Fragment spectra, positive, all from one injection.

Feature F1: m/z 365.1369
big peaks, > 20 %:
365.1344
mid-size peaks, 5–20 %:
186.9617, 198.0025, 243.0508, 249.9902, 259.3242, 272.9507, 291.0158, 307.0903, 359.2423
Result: Tentative composition C20H22NaO5+. This scan alone may not settle the call. Retention time: 1.2 min.

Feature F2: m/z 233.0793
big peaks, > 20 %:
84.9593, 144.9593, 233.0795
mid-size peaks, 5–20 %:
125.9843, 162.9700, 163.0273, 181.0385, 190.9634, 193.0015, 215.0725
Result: Tentative composition C11H14NaO4+. This ion alone may not settle the call. Some main peaks are unassigned, so the spectrum may be mixed. Retention time: 1.1 min.

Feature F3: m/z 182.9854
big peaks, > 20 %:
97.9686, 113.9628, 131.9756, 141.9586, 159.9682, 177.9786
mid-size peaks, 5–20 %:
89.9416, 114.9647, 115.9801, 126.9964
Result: Likely inorganic or metal-containing ion. Confidence 0.80. Retention time: 1.2 min.

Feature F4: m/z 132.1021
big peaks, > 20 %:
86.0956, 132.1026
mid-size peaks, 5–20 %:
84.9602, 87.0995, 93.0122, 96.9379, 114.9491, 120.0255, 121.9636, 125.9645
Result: Likely formula C6H13NO2 ([M+H]+, ion C6H14NO2+). Class: Carboxylic acids and derivatives. This scan alone may not settle the call. Confidence 0.83. Retention time: 1.3 min.
Possible structures for C6H13NO2 [M+H]+ (probability): 0.30 Isoleucine, CCC(C)C(N)C(=O)O; 0.03 Leucine, CC(C)CC(N)C(=O)O; 0.67 not listed
Fragment ions: 86.0956: C5H12N+ (loss of CH2O2); 132.1026: precursor

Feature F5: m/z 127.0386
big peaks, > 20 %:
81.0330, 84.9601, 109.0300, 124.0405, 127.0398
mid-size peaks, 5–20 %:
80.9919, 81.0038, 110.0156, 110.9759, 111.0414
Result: Composition C6H7O3+; not identified further. This scan alone may not settle the call. Some main peaks are unassigned, so the spectrum may be mixed. Retention time: 1.0 min.

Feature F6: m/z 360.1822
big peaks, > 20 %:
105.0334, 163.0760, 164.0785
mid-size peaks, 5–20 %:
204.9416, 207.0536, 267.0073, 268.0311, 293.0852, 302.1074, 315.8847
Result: Composition C20H26NO5+; not identified further. This scan alone may not settle the call. Confidence 0.96. Retention time: 0.9 min.
Fragment ions: 105.0334: C7H5O+; 163.0760: C10H11O2+ (loss of C10H15NO3)

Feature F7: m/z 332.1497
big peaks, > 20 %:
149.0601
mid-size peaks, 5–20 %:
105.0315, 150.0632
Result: Likely Diethylene glycol dibenzoate, O=C(OCCOCCOC(=O)c1ccccc1)c1ccccc1 (C18H18O5, [M+NH4]+). Class: Benzene and substituted derivatives. This scan alone may not settle the call. Confidence 0.89. Retention time: 1.1 min.
Possible structures for C18H18O5 [M+NH4]+ (probability): 0.89 Diethylene glycol dibenzoate, O=C(OCCOCCOC(=O)c1ccccc1)c1ccccc1; 0.11 not listed
Fragment ions: 149.0601: C9H9O2+ (loss of C9H13NO3)

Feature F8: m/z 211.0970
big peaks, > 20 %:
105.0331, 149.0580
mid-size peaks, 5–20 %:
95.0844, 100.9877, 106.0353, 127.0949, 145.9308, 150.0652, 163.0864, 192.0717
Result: Composition C11H15O4+; not identified further. This scan alone may not settle the call. Some main peaks are unassigned, so the spectrum may be mixed. Retention time: 1.3 min.

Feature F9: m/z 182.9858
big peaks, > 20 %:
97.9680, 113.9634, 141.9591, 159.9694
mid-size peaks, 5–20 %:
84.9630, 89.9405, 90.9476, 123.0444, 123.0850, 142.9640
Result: Likely inorganic or metal-containing ion. Confidence 0.80. Retention time: 1.0 min.

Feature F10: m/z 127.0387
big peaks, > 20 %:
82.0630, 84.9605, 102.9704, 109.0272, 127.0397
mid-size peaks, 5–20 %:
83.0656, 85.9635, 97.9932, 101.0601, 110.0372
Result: Tentative composition C6H7O3+. This scan alone may not settle the call. Some main peaks are unassigned, so the spectrum may be mixed. Retention time: 0.9 min.

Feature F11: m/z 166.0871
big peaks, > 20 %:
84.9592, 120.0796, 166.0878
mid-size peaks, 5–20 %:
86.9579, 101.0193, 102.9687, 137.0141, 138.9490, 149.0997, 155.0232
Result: Tentative composition C9H12NO2+. Some main peaks are unassigned, so the spectrum may be mixed. Retention time: 1.0 min.

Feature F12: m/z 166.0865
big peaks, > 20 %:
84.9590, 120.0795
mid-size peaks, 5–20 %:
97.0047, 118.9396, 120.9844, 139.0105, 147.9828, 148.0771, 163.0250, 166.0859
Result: Tentative composition C9H12NO2+. Some main peaks are unassigned, so the spectrum may be mixed. Retention time: 1.0 min.

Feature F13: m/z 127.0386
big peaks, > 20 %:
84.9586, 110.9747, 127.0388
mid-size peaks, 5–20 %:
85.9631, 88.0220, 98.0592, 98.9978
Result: Tentative composition C6H7O3+. This scan alone may not settle the call. Some main peaks are unassigned, so the spectrum may be mixed. Retention time: 1.3 min.

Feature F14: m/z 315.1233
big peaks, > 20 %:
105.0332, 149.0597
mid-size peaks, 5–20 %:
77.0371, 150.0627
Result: [M+H]+ of C18H18O5; best candidate, uncertain: Diethylene glycol dibenzoate, O=C(OCCOCCOC(=O)c1ccccc1)c1ccccc1. This scan alone may not settle the call. Confidence 0.51. Retention time: 1.1 min.
Possible structures for C18H18O5 [M+H]+ (probability): 0.51 Diethylene glycol dibenzoate, O=C(OCCOCCOC(=O)c1ccccc1)c1ccccc1; 0.49 not listed
Fragment ions: 105.0332: C7H5O+; 149.0597: C9H9O2+ (loss of C9H10O3)

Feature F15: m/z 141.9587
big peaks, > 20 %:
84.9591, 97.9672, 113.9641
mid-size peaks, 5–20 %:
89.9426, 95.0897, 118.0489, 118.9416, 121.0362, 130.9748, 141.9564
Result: Likely inorganic or metal-containing ion. Confidence 0.80. Retention time: 1.2 min.

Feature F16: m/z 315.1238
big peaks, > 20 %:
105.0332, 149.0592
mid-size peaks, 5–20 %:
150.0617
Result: Tentative composition C18H19O5+. This ion alone may not settle the call. Confidence 0.72. Retention time: 1.1 min.
Fragment ions: 105.0332: C7H5O+; 149.0592: C9H9O2+ (loss of C9H10O3)

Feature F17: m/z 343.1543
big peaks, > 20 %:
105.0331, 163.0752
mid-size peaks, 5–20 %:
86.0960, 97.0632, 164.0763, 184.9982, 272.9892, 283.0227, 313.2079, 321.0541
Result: Tentatively Di(propylene glycol) dibenzoate, CC(COCC(C)OC(=O)c1ccccc1)OC(=O)c1ccccc1 or a related isomer (C20H22O5, [M+H]+). This scan alone may not settle the call. Confidence 0.69. Retention time: 1.3 min.
Possible structures for C20H22O5 [M+H]+ (probability): 0.39 Di(propylene glycol) dibenzoate, CC(COCC(C)OC(=O)c1ccccc1)OC(=O)c1ccccc1; 0.19 2-(2-benzoyloxypropoxy)propyl benzoate, CC(COC(=O)c1ccccc1)OCC(C)OC(=O)c1ccccc1; 0.07 3-(3-benzoyloxypropoxy)propyl benzoate, O=C(OCCCOCCCOC(=O)c1ccccc1)c1ccccc1; 0.35 not listed
Fragment ions: 105.0331: C7H5O+; 163.0752: C10H11O2+ (loss of C10H12O3)

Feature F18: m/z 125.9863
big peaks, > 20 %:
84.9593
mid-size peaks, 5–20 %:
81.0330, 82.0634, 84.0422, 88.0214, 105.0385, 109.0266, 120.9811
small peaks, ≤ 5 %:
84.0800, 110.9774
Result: Probably not a sample metabolite as such: calcium adduct ion, CaC3H4NO2+. Confidence 0.65. Retention time: 1.3 min.

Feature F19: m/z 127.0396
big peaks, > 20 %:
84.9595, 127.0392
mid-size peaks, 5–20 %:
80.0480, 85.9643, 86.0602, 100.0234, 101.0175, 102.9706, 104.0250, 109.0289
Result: Tentative composition C6H7O3+. Some main peaks are unassigned, so the spectrum may be mixed. Retention time: 1.3 min.

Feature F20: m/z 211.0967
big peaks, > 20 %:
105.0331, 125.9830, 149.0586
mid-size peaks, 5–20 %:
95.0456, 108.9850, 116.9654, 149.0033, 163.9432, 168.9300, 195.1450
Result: Composition C11H15O4+; not identified further. This scan alone may not settle the call. Retention time: 1.3 min.

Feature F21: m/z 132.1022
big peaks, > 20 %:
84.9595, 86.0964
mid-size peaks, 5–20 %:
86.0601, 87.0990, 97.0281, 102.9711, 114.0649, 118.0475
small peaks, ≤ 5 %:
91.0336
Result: Tentatively Leucine, CC(C)CC(N)C(=O)O or a related isomer (C6H13NO2, [M+H]+). Class: Carboxylic acids and derivatives. Confidence 0.59. Retention time: 1.3 min.
Possible structures for C6H13NO2 [M+H]+ (probability): 0.59 Leucine, CC(C)CC(N)C(=O)O; 0.06 Isoleucine, CCC(C)C(N)C(=O)O; 0.35 not listed
Fragment ions: 86.0601: C4H8NO+ (loss of C2H6O); 86.0964: C5H12N+ (loss of CH2O2)

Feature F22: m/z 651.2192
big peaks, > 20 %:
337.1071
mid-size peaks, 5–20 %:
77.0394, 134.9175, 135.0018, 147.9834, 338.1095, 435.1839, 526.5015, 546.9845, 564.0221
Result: Composition C36H36NaO10+; not identified further. This scan alone may not settle the call. Confidence 0.91. Retention time: 0.9 min.
Fragment ions: 77.0394: C6H5+; 337.1071: C20H17O5+

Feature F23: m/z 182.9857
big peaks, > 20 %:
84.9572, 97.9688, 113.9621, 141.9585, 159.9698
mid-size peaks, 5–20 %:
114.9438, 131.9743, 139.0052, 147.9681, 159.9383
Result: Likely inorganic or metal-containing ion. Confidence 0.80. Retention time: 1.1 min.

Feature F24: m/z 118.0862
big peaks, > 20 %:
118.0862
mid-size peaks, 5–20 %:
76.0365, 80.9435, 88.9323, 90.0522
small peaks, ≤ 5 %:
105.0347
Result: Tentative composition C5H12NO2+. Retention time: 1.2 min.

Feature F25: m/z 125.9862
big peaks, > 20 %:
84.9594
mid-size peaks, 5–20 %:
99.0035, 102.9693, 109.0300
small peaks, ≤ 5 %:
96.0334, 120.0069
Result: Probably not a sample metabolite as such: calcium adduct ion, CaC3H4NO2+. Confidence 0.65. Retention time: 1.4 min.

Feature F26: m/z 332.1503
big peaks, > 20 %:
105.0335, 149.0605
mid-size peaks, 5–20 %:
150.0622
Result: Likely Diethylene glycol dibenzoate, O=C(OCCOCCOC(=O)c1ccccc1)c1ccccc1 (C18H18O5, [M+NH4]+). Class: Benzene and substituted derivatives. This scan alone may not settle the call. Confidence 0.89. Retention time: 1.1 min.
Possible structures for C18H18O5 [M+NH4]+ (probability): 0.89 Diethylene glycol dibenzoate, O=C(OCCOCCOC(=O)c1ccccc1)c1ccccc1; 0.11 not listed
Fragment ions: 105.0335: C7H5O+ benzoyl; 149.0605: C9H9O2+ (loss of C9H13NO3)

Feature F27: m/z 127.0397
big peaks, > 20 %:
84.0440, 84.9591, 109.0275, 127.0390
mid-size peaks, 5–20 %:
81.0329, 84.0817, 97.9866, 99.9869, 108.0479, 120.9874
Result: Precursor loses CH2O2 to 81.0329. Retention time: 1.0 min.

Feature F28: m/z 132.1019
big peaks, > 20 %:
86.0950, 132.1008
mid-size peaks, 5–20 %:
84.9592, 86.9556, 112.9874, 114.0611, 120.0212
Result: Composition C6H14NO2+; not identified further. This scan alone may not settle the call. Retention time: 1.3 min.

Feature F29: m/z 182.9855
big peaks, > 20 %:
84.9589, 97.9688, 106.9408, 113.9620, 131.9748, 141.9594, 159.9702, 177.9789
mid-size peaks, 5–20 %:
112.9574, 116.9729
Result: Likely inorganic or metal-containing ion. This scan alone may not settle the call. Confidence 0.78. Retention time: 1.2 min.

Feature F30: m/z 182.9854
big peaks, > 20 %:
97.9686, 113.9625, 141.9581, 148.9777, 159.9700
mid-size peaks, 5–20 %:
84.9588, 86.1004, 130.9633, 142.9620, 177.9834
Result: Likely inorganic or metal-containing ion. Confidence 0.80. Retention time: 1.2 min.

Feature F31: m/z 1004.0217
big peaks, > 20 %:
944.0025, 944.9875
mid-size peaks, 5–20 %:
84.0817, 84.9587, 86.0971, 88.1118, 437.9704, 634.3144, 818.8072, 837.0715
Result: Precursor loses C2H4O2 to 944.0025. Fragments with one fitting formula: 88.1118 C5H14N+, 86.0971 C5H12N+, 84.0817 C5H10N+. Retention time: 1.0 min.

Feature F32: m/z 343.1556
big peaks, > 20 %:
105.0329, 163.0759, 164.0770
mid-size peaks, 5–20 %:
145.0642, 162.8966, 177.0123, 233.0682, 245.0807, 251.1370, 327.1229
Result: Tentatively Di(propylene glycol) dibenzoate, CC(COCC(C)OC(=O)c1ccccc1)OC(=O)c1ccccc1 or a related isomer (C20H22O5, [M+H]+). Confidence 0.67. Retention time: 1.3 min.
Possible structures for C20H22O5 [M+H]+ (probability): 0.43 Di(propylene glycol) dibenzoate, CC(COCC(C)OC(=O)c1ccccc1)OC(=O)c1ccccc1; 0.22 2-(2-benzoyloxypropoxy)propyl benzoate, CC(COC(=O)c1ccccc1)OCC(C)OC(=O)c1ccccc1; 0.11 3-(3-benzoyloxypropoxy)propyl benzoate, O=C(OCCCOCCCOC(=O)c1ccccc1)c1ccccc1; 0.24 not listed
Fragment ions: 105.0329: C7H5O+; 145.0642: C10H9O+ (loss of C10H14O4); 163.0759: C10H11O2+ (loss of C10H12O3); 245.0807: C14H13O4+ (loss of C6H10O); 327.1229: C19H19O5+ (loss of CH4)

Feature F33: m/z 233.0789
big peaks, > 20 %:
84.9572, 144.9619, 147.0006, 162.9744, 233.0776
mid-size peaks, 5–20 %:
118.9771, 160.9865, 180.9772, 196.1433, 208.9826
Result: Composition C11H14NaO4+; not identified further. This ion alone may not settle the call. Some main peaks are unassigned, so the spectrum may be mixed. Retention time: 1.1 min.

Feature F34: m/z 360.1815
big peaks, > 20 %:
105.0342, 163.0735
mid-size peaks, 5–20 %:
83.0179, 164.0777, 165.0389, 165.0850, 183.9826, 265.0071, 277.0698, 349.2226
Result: Composition C20H26NO5+; not identified further. Some main peaks are unassigned, so the spectrum may be mixed. Retention time: 0.8 min.

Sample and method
Instrument: maXis
Run type: blank
Dataset: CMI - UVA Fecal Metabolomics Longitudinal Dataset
Tags: CMI, GNPS, Fecal, Metabolomics
